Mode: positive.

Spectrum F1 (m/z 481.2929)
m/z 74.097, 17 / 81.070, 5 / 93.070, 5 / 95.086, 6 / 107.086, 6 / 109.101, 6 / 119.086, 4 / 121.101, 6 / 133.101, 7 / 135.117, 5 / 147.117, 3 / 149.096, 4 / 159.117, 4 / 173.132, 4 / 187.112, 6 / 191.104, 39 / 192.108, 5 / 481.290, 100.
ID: Low-mass fragments fit 149.096 C10H13O+, 119.086 C9H11+, 109.101 C8H13+, 107.086 C8H11+, 95.086 C7H11+, 93.070 C7H9+, 81.070 C6H9+. No confident formula. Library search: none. Retention 577 s.

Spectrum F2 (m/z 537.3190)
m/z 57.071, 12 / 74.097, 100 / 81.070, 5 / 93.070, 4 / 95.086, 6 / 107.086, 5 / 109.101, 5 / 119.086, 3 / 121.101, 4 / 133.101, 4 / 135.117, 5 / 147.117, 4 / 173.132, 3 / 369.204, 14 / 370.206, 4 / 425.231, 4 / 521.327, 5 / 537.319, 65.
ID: Best ion formula, uncertain: C31H46NaO6+. This ion alone may not settle the call. Much of the strong signal is not assigned to this ion. Retention 577 s.

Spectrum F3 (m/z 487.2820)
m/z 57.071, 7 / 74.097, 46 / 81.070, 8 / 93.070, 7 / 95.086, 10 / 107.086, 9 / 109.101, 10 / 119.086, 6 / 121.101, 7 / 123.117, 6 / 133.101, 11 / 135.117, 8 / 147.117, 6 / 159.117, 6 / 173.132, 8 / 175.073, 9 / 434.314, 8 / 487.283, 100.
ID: Likely formula C30H40O4 ([M+Na]+, ion C30H40NaO4+). This ion alone may not settle the call. Retention 578 s.
Assigned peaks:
57.071: C4H9+
81.070: C6H9+
93.070: C7H9+
95.086: C7H11+
107.086: C8H11+
109.101: C8H13+
119.086: C9H11+
175.073: C9H12NaO2+
487.283: C30H40NaO4+ precursor

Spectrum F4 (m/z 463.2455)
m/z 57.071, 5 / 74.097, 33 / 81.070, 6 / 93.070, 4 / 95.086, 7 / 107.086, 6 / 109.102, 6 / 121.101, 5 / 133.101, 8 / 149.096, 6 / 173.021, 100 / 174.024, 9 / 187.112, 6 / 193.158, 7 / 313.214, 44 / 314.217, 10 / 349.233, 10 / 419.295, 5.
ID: Low-mass fragments fit 149.096 C10H13O+, 109.102 C8H13+, 107.086 C8H11+, 95.086 C7H11+, 81.070 C6H9+, 74.097 C4H12N+. No confident formula. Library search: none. Retention 578 s.

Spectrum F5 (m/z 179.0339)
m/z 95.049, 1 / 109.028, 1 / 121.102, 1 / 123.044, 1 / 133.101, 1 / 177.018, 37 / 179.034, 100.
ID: Ion formula C9H7O4+; adduct and structure open. Retention 579 s.

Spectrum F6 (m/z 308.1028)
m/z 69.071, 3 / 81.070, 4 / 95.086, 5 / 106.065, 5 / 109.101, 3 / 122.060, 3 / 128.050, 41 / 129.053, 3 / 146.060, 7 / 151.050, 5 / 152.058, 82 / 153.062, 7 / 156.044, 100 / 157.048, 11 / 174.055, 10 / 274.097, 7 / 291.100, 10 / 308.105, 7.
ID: Likely Toluidine red, Cc1ccc(N=Nc2c(O)ccc3ccccc23)c([N+](=O)[O-])c1 (C17H13N3O3, [M+H]+). Retention 579 s.
Possible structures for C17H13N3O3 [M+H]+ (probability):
71% Toluidine red, Cc1ccc(N=Nc2c(O)ccc3ccccc23)c([N+](=O)[O-])c1
4% 1-[(2-methyl-4-nitrophenyl)diazenyl]naphthalen-2-ol, Cc1cc([N+](=O)[O-])ccc1N=Nc1c(O)ccc2ccccc12
4% 1-[(3-methyl-4-nitrophenyl)diazenyl]naphthalen-2-ol, Cc1cc(N=Nc2c(O)ccc3ccccc23)ccc1[N+](=O)[O-]
3% 1-[(4-methyl-3-nitrophenyl)diazenyl]naphthalen-2-ol, Cc1ccc(N=Nc2c(O)ccc3ccccc23)cc1[N+](=O)[O-]
18% something else
Assigned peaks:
106.065: C7H8N+
128.050: C9H6N+
146.060: C9H8NO+
151.050: C7H7N2O2+
152.058: C7H8N2O2+•
156.044: C10H6NO+
174.055: C10H8NO2+
291.100: C17H13N3O2+•
308.105: C17H14N3O3+ precursor

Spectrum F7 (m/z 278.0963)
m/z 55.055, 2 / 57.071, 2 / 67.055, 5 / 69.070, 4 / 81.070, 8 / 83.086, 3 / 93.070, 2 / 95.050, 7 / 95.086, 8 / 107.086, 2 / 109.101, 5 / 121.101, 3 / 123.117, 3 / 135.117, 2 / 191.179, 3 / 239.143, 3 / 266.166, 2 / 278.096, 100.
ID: Low-mass fragments fit 109.101 C8H13+, 107.086 C8H11+, 95.086 C7H11+, 95.050 C6H7O+, 93.070 C7H9+, 83.086 C6H11+, 81.070 C6H9+. No confident formula. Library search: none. Retention 580 s.

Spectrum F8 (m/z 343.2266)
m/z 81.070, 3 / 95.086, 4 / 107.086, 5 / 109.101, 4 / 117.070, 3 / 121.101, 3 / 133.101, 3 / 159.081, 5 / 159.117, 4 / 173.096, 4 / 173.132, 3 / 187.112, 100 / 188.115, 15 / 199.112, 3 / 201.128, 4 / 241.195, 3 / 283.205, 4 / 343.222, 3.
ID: [M+H]+ of C22H30O3; a weak lead is CC(=O)OCC1(C)CCCC2(C)c3ccc(C(C)C)cc3C(=O)CC12 or something close to it. Likely class: Prenol lipids. Retention 581 s.
Possible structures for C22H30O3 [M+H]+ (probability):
10% CC(=O)OCC1(C)CCCC2(C)c3ccc(C(C)C)cc3C(=O)CC12
90% something else
Assigned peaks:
95.086: C7H11+
107.086: C8H11+
109.101: C8H13+
159.081: C11H11O+
173.096: C12H13O+
187.112: C13H15O+

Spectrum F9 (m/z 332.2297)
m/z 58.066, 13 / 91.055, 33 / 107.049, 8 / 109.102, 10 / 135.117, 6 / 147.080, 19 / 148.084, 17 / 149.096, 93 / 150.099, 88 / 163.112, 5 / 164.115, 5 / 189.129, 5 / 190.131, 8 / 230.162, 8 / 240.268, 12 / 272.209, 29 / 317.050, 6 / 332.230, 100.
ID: Ion formula C21H31O3+; adduct and structure open. What was isolated is the M+1 isotope of that ion. Retention 581 s.

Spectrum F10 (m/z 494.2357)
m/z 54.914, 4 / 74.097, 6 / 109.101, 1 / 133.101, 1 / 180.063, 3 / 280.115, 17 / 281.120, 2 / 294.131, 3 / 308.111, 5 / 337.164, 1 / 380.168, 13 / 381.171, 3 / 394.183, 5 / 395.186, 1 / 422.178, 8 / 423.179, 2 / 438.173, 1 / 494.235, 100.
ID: Likely formula C23H37NO9 ([M+Na]+, ion C23H37NNaO9+). Likely class: Peptidomimetics. Retention 582 s.
Assigned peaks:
74.097: C4H12N+
109.101: C8H13+
180.063: C7H11NNaO3+
280.115: C12H19NNaO5+
294.131: C13H21NNaO5+
308.111: C13H19NNaO6+
337.164: C18H25O6+
380.168: C17H27NNaO7+
422.178: C19H29NNaO8+ loss of C4H8O
494.235: C23H37NNaO9+ precursor

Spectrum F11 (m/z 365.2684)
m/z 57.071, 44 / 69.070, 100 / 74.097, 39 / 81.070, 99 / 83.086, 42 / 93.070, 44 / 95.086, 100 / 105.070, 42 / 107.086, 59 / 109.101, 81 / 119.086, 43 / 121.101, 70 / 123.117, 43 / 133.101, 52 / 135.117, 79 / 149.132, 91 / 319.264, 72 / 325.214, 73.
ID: Likely formula C22H36O4 ([M+H]+, ion C22H37O4+). Retention 582 s.
Assigned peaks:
57.071: C4H9+
69.070: C5H9+
81.070: C6H9+
83.086: C6H11+
93.070: C7H9+
95.086: C7H11+
105.070: C8H9+
107.086: C8H11+
109.101: C8H13+
119.086: C9H11+
149.132: C11H17+
319.264: C21H35O2+ loss of CH2O2

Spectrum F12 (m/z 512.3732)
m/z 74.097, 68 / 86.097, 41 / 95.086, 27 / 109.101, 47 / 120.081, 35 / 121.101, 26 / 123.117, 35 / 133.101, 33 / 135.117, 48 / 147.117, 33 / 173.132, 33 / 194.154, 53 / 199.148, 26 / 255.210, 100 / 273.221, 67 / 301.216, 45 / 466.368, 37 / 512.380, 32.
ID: Best ion formula, uncertain: C32H50NO4+. Retention 582 s.
Assigned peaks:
74.097: C4H12N+
86.097: C5H12N+
95.086: C7H11+
109.101: C8H13+
120.081: C8H10N+
194.154: C12H20NO+
199.148: C15H19+
255.210: C19H27+
273.221: C19H29O+
301.216: C20H29O2+
466.368: C31H48NO2+ loss of CH2O2
512.380: C32H50NO4+ precursor

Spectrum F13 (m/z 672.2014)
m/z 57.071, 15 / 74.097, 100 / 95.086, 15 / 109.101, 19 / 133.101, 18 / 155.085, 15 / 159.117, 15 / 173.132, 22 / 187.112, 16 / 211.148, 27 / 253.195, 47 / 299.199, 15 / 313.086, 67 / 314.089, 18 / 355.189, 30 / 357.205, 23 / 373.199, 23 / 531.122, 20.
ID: Low-mass fragments fit 155.085 C12H11+, 109.101 C8H13+, 95.086 C7H11+, 74.097 C4H12N+. No confident formula. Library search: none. Retention 583 s.

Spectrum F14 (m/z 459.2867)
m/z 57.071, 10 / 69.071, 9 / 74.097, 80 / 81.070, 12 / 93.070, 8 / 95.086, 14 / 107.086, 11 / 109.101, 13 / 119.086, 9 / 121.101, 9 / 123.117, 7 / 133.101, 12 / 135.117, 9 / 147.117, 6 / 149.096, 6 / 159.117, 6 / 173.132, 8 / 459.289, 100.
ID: Likely formula C29H40O3 ([M+Na]+, ion C29H40NaO3+). This ion alone may not settle the call. Retention 584 s.
Assigned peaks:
57.071: C4H9+
69.071: C5H9+
81.070: C6H9+
93.070: C7H9+
95.086: C7H11+
107.086: C8H11+
109.101: C8H13+
119.086: C9H11+
149.096: C10H13O+
459.289: C29H40NaO3+ precursor

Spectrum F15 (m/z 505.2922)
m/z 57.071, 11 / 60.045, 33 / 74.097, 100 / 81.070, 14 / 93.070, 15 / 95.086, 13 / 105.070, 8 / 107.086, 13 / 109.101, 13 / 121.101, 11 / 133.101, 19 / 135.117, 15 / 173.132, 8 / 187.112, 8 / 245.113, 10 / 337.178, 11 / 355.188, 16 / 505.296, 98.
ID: Low-mass fragments fit 109.101 C8H13+, 107.086 C8H11+, 105.070 C8H9+, 95.086 C7H11+, 93.070 C7H9+, 81.070 C6H9+, 74.097 C4H12N+. No confident formula. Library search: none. Retention 584 s.

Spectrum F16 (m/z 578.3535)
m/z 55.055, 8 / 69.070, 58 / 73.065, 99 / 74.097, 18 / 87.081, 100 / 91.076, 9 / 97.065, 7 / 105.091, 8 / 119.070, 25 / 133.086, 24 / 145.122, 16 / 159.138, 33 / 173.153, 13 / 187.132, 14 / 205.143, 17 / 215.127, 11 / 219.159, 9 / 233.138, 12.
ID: Low-mass fragments fit 173.153 C10H21O2+, 159.138 C9H19O2+, 145.122 C8H17O2+, 119.070 C5H11O3+, 105.091 C5H13O2+, 97.065 C6H9O+, 91.076 C4H11O2+, 87.081 C5H11O+, 74.097 C4H12N+, 73.065 C4H9O+. No confident formula. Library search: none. Retention 585 s.

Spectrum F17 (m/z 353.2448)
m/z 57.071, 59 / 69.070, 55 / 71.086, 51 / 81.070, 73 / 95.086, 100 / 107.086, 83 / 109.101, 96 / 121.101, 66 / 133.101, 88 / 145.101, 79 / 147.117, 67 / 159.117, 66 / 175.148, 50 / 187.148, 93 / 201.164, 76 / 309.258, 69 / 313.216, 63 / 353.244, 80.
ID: Likely formula C22H34O2 ([M+Na]+, ion C22H34NaO2+). This ion alone may not settle the call. Retention 585 s.
Assigned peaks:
57.071: C4H9+
69.070: C5H9+
71.086: C5H11+
81.070: C6H9+
95.086: C7H11+
107.086: C8H11+
109.101: C8H13+
175.148: C13H19+
187.148: C14H19+
201.164: C15H21+
353.244: C22H34NaO2+ precursor

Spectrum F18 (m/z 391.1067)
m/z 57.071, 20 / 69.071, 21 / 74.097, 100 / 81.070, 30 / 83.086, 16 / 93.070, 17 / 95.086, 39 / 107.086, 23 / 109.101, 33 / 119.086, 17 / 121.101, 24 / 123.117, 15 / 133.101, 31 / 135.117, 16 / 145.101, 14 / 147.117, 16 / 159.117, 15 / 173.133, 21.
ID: Ion formula C21H21NaO4P+; adduct and structure open. This ion alone may not settle the call. Retention 586 s.
Assigned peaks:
57.071: C4H9+
69.071: C5H9+
81.070: C6H9+
83.086: C6H11+
93.070: C7H9+
95.086: C7H11+
107.086: C8H11+
109.101: C8H13+
119.086: C9H11+

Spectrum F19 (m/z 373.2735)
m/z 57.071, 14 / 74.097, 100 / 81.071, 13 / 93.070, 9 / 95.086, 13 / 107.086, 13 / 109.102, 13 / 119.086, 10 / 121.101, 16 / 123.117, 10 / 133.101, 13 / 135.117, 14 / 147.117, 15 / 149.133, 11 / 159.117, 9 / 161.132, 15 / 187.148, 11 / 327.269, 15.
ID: Ion formula C24H37O3+; adduct and structure open. Retention 586 s.
Assigned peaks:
57.071: C4H9+
81.071: C6H9+
93.070: C7H9+
95.086: C7H11+
107.086: C8H11+
109.102: C8H13+
119.086: C9H11+
149.133: C11H17+
161.132: C12H17+
187.148: C14H19+
327.269: C23H35O+ loss of CH2O2

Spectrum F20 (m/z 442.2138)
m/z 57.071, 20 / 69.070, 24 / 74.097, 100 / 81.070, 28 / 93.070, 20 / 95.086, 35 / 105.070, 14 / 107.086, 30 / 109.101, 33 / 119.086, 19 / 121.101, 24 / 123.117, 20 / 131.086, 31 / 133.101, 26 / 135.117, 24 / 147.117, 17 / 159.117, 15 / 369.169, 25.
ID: Low-mass fragments fit 119.086 C9H11+, 109.101 C8H13+, 107.086 C8H11+, 105.070 C8H9+, 95.086 C7H11+, 93.070 C7H9+, 81.070 C6H9+, 74.097 C4H12N+. Ranked ion formulas (unconfirmed): C25H33NO4P+ 0.22. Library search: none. Retention 586 s.

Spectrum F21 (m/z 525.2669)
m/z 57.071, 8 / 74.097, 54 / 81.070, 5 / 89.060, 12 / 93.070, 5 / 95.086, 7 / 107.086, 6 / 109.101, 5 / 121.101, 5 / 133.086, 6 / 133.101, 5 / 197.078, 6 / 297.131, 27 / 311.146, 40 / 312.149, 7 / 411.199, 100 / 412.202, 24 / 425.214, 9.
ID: Low-mass fragments fit 109.101 C8H13+, 107.086 C8H11+, 95.086 C7H11+, 93.070 C7H9+, 89.060 C4H9O2+, 81.070 C6H9+, 74.097 C4H12N+. No confident formula. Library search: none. Retention 587 s.

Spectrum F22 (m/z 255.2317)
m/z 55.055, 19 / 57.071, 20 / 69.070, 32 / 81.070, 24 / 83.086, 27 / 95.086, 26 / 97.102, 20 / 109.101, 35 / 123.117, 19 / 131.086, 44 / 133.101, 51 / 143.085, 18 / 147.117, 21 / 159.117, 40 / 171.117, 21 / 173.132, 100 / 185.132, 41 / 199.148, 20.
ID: Ion formula C16H31O2+; adduct and structure open. Retention 588 s.

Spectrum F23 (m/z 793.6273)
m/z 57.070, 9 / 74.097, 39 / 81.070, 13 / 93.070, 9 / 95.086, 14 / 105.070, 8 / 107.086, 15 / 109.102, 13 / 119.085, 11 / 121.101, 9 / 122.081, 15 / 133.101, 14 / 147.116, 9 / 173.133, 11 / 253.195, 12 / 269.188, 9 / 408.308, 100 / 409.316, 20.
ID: Low-mass fragments fit 122.081 C4H12NO3+, 119.085 C9H11+, 109.102 C8H13+, 107.086 C8H11+, 105.070 C8H9+, 95.086 C7H11+, 93.070 C7H9+, 81.070 C6H9+, 57.070 C4H9+. No confident formula. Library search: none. Retention 590 s.

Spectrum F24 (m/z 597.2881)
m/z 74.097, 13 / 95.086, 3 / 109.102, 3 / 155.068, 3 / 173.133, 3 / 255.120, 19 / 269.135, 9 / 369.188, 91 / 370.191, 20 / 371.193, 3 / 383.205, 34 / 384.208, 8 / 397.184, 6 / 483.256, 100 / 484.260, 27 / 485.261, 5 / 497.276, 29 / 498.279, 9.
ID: Best ion formula, uncertain: C28H46NaO12+. The call may need more than this one scan. Retention 592 s.
Assigned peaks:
255.120: C11H20NaO5+
269.135: C12H22NaO5+
369.188: C17H30NaO7+
383.205: C18H32NaO7+
397.184: C18H30NaO8+
483.256: C23H40NaO9+
497.276: C26H41O9+

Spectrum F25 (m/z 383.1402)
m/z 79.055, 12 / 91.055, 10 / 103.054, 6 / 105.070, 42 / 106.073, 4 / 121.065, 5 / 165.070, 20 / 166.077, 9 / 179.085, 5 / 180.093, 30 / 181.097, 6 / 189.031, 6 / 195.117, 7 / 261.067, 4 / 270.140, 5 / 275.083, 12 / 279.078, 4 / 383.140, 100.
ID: [M+H]+ of C22H23O4P; a weak lead is (2,6-dimethylphenyl) bis(2-methylphenyl) phosphate, Cc1ccccc1OP(=O)(Oc1ccccc1C)Oc1c(C)cccc1C or something close to it. Retention 594 s.
Possible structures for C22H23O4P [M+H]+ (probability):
9% (2,6-dimethylphenyl) bis(2-methylphenyl) phosphate, Cc1ccccc1OP(=O)(Oc1ccccc1C)Oc1c(C)cccc1C
3% Cc1ccccc1OP(=O)(Oc1ccccc1C)Oc1cccc(C)c1C (in silico)
88% something else
Assigned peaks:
79.055: C6H7+
91.055: C7H7+
103.054: C8H7+
105.070: C8H9+
121.065: C8H9O+
165.070: C13H9+
179.085: C14H11+
180.093: C14H12+•
189.031: C7H10O4P+
195.117: C15H15+
261.067: C14H14O3P+
275.083: C15H16O3P+
279.078: C14H16O4P+
383.140: C22H24O4P+ precursor

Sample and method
Source given for the study: environmental samples
Acquired on: Q Exactive HF
Preparation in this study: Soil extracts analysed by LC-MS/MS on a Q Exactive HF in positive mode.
Setting: forest
Material: forest soil
Method: positive mode LC-MS/MS, Q Exactive HF
Dataset: Tuebingen Forest Soil Meta-Metabolome
